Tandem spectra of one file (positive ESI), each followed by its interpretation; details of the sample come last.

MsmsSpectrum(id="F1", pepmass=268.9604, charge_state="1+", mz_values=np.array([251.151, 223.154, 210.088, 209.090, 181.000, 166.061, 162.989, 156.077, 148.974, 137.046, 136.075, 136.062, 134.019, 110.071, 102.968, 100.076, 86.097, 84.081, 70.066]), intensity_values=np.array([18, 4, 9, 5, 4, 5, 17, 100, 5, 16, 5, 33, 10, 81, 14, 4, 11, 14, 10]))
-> No annotation. Observed at 0.2 min.

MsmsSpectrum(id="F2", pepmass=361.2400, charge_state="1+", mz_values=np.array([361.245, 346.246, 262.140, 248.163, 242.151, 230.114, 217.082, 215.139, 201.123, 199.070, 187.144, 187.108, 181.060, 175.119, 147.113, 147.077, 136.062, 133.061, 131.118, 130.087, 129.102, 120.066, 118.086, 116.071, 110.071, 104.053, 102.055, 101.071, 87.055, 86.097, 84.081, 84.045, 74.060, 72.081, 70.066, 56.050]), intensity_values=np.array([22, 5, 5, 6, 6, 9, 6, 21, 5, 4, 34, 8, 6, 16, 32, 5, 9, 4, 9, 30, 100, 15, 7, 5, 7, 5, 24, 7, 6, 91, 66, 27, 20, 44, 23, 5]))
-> By mass alone: 147.113 C6H15N2O2+, 147.077 C5H11N2O3+, 136.062 C5H6N5+, 131.118 C6H15N2O+, 130.087 C6H12NO2+, 129.102 C6H13N2O+, 120.066 C4H10NO3+, 118.086 C5H12NO2+, 110.071 C5H8N3+, 102.055 C4H8NO2+, 101.071 C4H9N2O+, 87.055 C3H7N2O+, 86.097 C5H12N+, 84.081 C5H10N+, 84.045 C4H6NO+, 74.060 C3H8NO+, 72.081 C4H10N+, 70.066 C4H8N+. Observed at 0.5 min.

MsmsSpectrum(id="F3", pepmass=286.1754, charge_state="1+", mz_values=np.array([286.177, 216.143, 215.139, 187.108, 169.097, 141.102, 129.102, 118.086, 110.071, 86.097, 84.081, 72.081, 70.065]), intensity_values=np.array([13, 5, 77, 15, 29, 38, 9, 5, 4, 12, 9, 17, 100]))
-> Tentatively Ala-Pro-Val, CC(N)C(=O)N1CCCC1C(=O)NC(C(=O)O)C(C)C or a related isomer (C13H23N3O4, [M+H]+). Observed at 0.5 min.
Possible structures for C13H23N3O4 [M+H]+ (probability): Ala-Pro-Val, CC(N)C(=O)N1CCCC1C(=O)NC(C(=O)O)C(C)C: 0.64; not listed: 0.36
Annotated peaks: 70.065: C4H8N+; 72.081: C4H10N+; 84.081: C5H10N+; 86.097: C5H12N+; 110.071: C5H8N3+; 118.086: C5H12NO2+; 129.102: C6H13N2O+; 141.102: C7H13N2O+; 169.097: C8H13N2O2+; 187.108: C8H15N2O3+; 215.139: C10H19N2O3+; 286.177: precursor

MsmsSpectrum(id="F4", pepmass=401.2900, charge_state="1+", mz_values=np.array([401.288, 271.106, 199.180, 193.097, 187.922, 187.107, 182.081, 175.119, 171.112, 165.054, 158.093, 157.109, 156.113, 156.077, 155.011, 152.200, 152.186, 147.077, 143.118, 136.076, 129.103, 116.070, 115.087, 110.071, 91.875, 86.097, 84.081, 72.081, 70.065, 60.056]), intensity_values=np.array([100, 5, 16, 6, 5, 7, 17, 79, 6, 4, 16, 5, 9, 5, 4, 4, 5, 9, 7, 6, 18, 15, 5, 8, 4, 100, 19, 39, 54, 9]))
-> By mass alone: 157.109 C6H13N4O+, 156.113 C7H14N3O+, 147.077 C5H11N2O3+, 143.118 C7H15N2O+, 136.076 C8H10NO+, 129.103 C6H13N2O+, 116.070 C5H10NO2+, 110.071 C5H8N3+, 86.097 C5H12N+, 84.081 C5H10N+, 72.081 C4H10N+, 70.065 C4H8N+. Observed at 0.5 min.

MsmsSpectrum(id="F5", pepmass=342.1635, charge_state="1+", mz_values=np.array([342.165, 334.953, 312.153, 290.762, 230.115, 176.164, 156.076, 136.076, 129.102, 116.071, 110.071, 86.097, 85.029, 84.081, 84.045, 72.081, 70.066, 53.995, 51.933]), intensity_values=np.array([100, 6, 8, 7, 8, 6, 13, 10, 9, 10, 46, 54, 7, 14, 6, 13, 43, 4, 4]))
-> C13H25N3NaO6+; most likely C13H25N3O6 as [M+Na]+. No structure assigned. This ion alone may not settle the call. Observed at 0.6 min.
Annotated peaks: 70.066: C4H8N+; 72.081: C4H10N+; 84.045: C4H6NO+; 84.081: C5H10N+; 85.029: C4H5O2+; 86.097: C5H12N+; 110.071: C5H8N3+; 116.071: C5H10NO2+; 129.102: C6H13N2O+; 136.076: C8H10NO+; 156.076: C6H10N3O2+; 176.164: C9H22NO2+; 312.153: C12H23N3NaO5+; 342.165: precursor

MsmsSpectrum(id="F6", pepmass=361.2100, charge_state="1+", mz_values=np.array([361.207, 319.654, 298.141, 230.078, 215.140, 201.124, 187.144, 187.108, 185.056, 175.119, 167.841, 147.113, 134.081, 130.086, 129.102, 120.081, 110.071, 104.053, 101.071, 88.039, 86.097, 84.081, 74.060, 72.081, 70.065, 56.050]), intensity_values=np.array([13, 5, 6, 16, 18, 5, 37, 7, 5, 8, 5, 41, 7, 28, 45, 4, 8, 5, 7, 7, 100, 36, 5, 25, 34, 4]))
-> Ion formula probably C15H29N4O6+. Observed at 0.6 min.
Annotated peaks: 56.050: C3H6N+; 70.065: C4H8N+; 72.081: C4H10N+; 74.060: C3H8NO+; 84.081: C5H10N+; 86.097: C5H12N+; 88.039: C3H6NO2+; 101.071: C4H9N2O+; 110.071: C5H8N3+; 120.081: C8H10N+; 129.102: C6H13N2O+; 130.086: C6H12NO2+; 134.081: C5H12NO3+; 147.113: C6H15N2O2+; 175.119: C6H15N4O2+; 185.056: C7H9N2O4+; 187.108: C8H15N2O3+; 187.144: C9H19N2O2+; 201.124: C9H17N2O3+; 215.140: C10H19N2O3+; 230.078: C8H12N3O5+; 298.141: C13H20N3O5+; 361.207: precursor

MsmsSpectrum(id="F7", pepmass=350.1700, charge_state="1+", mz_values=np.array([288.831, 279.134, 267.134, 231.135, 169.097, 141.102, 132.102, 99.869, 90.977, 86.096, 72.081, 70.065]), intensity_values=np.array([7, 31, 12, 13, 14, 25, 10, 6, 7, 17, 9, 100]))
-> Likely Ala-Pro-Tyr, CC(N)C(=O)N1CCCC1C(=O)NC(Cc1ccc(O)cc1)C(=O)O or a close isomer (C17H23N3O5, [M+H]+). Observed at 0.7 min.
Possible structures for C17H23N3O5 [M+H]+ (probability): Ala-Pro-Tyr, CC(N)C(=O)N1CCCC1C(=O)NC(Cc1ccc(O)cc1)C(=O)O: 0.72; not listed: 0.28
Annotated peaks: 70.065: C4H8N+; 72.081: C4H10N+; 86.096: C5H12N+; 132.102: C6H14NO2+; 141.102: C7H13N2O+; 169.097: C8H13N2O2+; 231.135: C10H19N2O4+; 267.134: C13H19N2O4+; 279.134: C14H19N2O4+

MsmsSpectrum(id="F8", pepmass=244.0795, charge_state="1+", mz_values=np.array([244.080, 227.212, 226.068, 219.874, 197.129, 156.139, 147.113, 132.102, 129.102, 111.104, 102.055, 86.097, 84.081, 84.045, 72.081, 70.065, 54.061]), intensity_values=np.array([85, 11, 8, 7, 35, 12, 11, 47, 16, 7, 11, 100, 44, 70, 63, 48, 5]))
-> By mass alone: 132.102 C6H14NO2+, 102.055 C4H8NO2+, 86.097 C5H12N+, 84.081 C5H10N+, 84.045 C4H6NO+, 72.081 C4H10N+, 70.065 C4H8N+. Ranked ion formulas (unconfirmed): C14H14NOS+ (53% of fragment height). Observed at 0.8 min.

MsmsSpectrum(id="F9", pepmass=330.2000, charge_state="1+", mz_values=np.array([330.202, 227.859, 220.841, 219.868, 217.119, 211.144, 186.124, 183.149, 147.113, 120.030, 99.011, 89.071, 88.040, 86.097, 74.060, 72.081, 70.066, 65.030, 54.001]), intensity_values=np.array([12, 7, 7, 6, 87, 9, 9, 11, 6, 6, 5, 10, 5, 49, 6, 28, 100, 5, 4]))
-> C15H28N3O5+; most likely C15H27N3O5 as [M+H]+. No structure assigned. Observed at 0.8 min.
Possible structures for C15H27N3O5 [M+H]+ (probability): Ile-Pro-Thr, CCC(C)C(N)C(=O)N1CCCC1C(=O)NC(C(=O)O)C(C)O: 0.07; Leu-Pro-Thr, CC(C)CC(N)C(=O)N1CCCC1C(=O)NC(C(=O)O)C(C)O: 0.03; not listed: 0.90
Annotated peaks: 70.066: C4H8N+; 72.081: C4H10N+; 74.060: C3H8NO+; 86.097: C5H12N+; 88.040: C3H6NO2+; 89.071: C3H9N2O+; 120.030: C3H6NO4+; 147.113: C6H15N2O2+; 183.149: C10H19N2O+; 186.124: C8H16N3O2+; 211.144: C11H19N2O2+; 217.119: C9H17N2O4+; 330.202: precursor

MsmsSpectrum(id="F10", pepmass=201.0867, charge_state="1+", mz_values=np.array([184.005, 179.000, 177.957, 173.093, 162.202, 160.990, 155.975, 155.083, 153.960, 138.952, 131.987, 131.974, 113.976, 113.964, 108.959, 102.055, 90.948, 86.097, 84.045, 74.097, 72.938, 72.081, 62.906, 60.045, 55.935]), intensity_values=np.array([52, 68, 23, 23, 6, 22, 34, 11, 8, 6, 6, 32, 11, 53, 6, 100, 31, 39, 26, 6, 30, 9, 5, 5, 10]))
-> Ion formula probably C8H13N2O4+. This spectrum alone may not be enough to confirm it. Some main peaks are unassigned, so the spectrum may be mixed. Observed at 1.1 min.

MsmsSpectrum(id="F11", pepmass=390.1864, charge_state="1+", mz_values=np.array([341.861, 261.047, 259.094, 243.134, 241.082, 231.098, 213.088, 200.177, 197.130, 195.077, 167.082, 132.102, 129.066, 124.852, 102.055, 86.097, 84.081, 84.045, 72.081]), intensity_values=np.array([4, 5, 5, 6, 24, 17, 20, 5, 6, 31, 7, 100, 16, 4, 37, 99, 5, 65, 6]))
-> Tentatively Glu-Glu-Leu, CC(C)CC(NC(=O)C(CCC(=O)O)NC(=O)C(N)CCC(=O)O)C(=O)O or a related isomer (C16H27N3O8, [M+H]+). Observed at 1.1 min.
Possible structures for C16H27N3O8 [M+H]+ (probability): Glu-Glu-Leu, CC(C)CC(NC(=O)C(CCC(=O)O)NC(=O)C(N)CCC(=O)O)C(=O)O: 0.34; Glu-Glu-Ile, CCC(C)C(NC(=O)C(CCC(=O)O)NC(=O)C(N)CCC(=O)O)C(=O)O: 0.10; not listed: 0.56
Annotated peaks: 72.081: C4H10N+; 84.045: C4H6NO+; 84.081: C5H10N+; 86.097: C5H12N+; 102.055: C4H8NO2+; 129.066: C5H9N2O2+; 132.102: C6H14NO2+; 167.082: C8H11N2O2+; 195.077: C9H11N2O3+; 197.130: C10H17N2O2+; 200.177: C10H22N3O+; 213.088: C9H13N2O4+; 231.098: C9H15N2O5+; 241.082: C10H13N2O5+; 243.134: C11H19N2O4+

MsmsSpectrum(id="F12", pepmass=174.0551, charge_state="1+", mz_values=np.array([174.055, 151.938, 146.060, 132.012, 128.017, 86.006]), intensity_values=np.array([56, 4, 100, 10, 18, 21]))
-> C10H8NO2+; most likely C10H7NO2 as [M+H]+. No structure assigned. A better scan would help confirm this. Observed at 1.2 min.
Possible structures for C10H7NO2 [M+H]+ (probability): 2-quinolinecarboxylic acid, O=C(O)c1ccc2ccccc2n1: 0.39; not listed: 0.61
Annotated peaks: 146.060: C9H8NO+; 174.055: precursor

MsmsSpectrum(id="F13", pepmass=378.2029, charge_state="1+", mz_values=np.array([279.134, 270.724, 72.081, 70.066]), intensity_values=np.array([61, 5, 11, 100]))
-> Tentatively Val-Pro-Tyr, CC(C)C(N)C(=O)N1CCCC1C(=O)NC(Cc1ccc(O)cc1)C(=O)O or a related isomer (C19H27N3O5, [M+H]+). Observed at 1.9 min.
Possible structures for C19H27N3O5 [M+H]+ (probability): Val-Pro-Tyr, CC(C)C(N)C(=O)N1CCCC1C(=O)NC(Cc1ccc(O)cc1)C(=O)O: 0.67; not listed: 0.33
Annotated peaks: 70.066: C4H8N+; 72.081: C4H10N+; 279.134: C14H19N2O4+

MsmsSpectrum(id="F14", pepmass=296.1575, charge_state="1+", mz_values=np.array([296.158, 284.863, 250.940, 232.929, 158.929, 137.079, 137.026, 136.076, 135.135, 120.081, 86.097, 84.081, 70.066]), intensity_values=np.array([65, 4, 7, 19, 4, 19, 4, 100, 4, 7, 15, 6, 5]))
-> By mass alone: 86.097 C5H12N+, 84.081 C5H10N+, 70.066 C4H8N+. Observed at 1.9 min.

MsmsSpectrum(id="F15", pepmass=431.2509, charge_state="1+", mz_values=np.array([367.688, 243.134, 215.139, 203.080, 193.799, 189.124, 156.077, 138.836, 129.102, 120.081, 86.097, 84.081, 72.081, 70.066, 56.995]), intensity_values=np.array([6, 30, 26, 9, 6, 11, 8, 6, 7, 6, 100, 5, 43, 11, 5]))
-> Tentatively CCC(C)C(N)C(=O)NC(C)C(=O)NC(C(=O)NC(CCC(=O)O)C(=O)O)C(C)C or a related isomer (C19H34N4O7, [M+H]+). Observed at 2.0 min.
Annotated peaks: 70.066: C4H8N+; 72.081: C4H10N+; 84.081: C5H10N+; 86.097: C5H12N+; 120.081: C8H10N+; 129.102: C6H13N2O+; 156.077: C6H10N3O2+; 189.124: C8H17N2O3+; 215.139: C10H19N2O3+; 243.134: C11H19N2O4+

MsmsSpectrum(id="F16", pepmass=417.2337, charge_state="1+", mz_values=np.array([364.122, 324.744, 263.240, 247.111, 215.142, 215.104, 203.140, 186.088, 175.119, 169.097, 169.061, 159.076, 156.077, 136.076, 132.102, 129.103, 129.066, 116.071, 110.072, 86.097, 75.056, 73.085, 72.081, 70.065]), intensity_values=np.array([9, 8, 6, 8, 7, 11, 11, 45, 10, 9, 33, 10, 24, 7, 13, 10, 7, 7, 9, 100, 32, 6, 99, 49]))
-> C18H33N4O7+; most likely C18H32N4O7 as [M+H]+. No structure assigned. Observed at 2.1 min.
Annotated peaks: 70.065: C4H8N+; 72.081: C4H10N+; 75.056: C2H7N2O+; 86.097: C5H12N+; 110.072: C5H8N3+; 116.071: C5H10NO2+; 129.066: C5H9N2O2+; 129.103: C6H13N2O+; 132.102: C6H14NO2+; 136.076: C8H10NO+; 156.077: C6H10N3O2+; 159.076: C6H11N2O3+; 169.061: C7H9N2O3+; 169.097: C8H13N2O2+; 175.119: C6H15N4O2+; 186.088: C7H12N3O3+; 203.140: C9H19N2O3+

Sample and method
Organism or sample type: Rattus norvegicus
Acquired on: Q Exactive
Preparation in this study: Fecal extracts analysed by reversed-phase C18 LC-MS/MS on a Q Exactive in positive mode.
Run details: setting: chronic disruption of rhythms; material: feces; treatment: prebiotic diet
Data set: ONR Primary - Rat - fecal
